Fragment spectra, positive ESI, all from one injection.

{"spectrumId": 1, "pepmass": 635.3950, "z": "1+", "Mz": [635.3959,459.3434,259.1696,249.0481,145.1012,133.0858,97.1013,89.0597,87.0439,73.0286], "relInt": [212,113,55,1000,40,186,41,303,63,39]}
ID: Best ion formula, uncertain: C30H60NaO12+. This ion alone may not settle the call. Some main peaks are unassigned, so the spectrum may be mixed. It comes off at 307 s.

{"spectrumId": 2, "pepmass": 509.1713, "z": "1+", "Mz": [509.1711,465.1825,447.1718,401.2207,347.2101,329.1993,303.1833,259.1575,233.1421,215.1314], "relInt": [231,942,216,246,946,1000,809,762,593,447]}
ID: Precursor loses CO2 to 465.1825. It comes off at 308 s.

{"spectrumId": 3, "pepmass": 537.2321, "z": "1+", "Mz": [457.2771,440.2698,439.2663,411.2708,365.1481,358.2643,357.2609,321.1216,277.0951,233.0694], "relInt": [83,105,1000,83,381,65,828,50,42,52], "annotation": ["C22H42NaO8+ loss of SO3","","C22H40NaO7+ loss of H2O4S","C21H40NaO6+ loss of CH2O5S","","","C18H38NaO5+ loss of C4H4O6S","","",""]}
ID: C22H42NaO11S+; most likely C22H42O11S as [M+Na]+. No structure assigned. Class: Fatty Acyls. Estimated probability 0.74. It comes off at 309 s.
Chance of each structure for C22H42O11S [M+Na]+: CCCCCCCCCCOCCOCCOCCOCCOC(=O)CC(C(=O)O)S(=O)(=O)O (in silico): 0.10 | CCCCCCCCCCOCCOCCOCCOCCOC(=O)C(CC(=O)O)S(=O)(=O)O (in silico): 0.06 | O=C(CC(C(=O)O)S(=O)(=O)O)OCCCCCCCCCCCCOCCOCCOCCO: 0.04 | not listed: 0.80

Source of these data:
Source: Homo sapiens
Acquired on: Q Exactive
Study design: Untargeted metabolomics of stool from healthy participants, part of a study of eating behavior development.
Extract: ethanol-water (9:1)
Clinical group: healthy
Material: stool
Method: C18 RP-UHPLC, Q Exactive, positive mode
Title: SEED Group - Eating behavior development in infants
Tags: Metabolomics
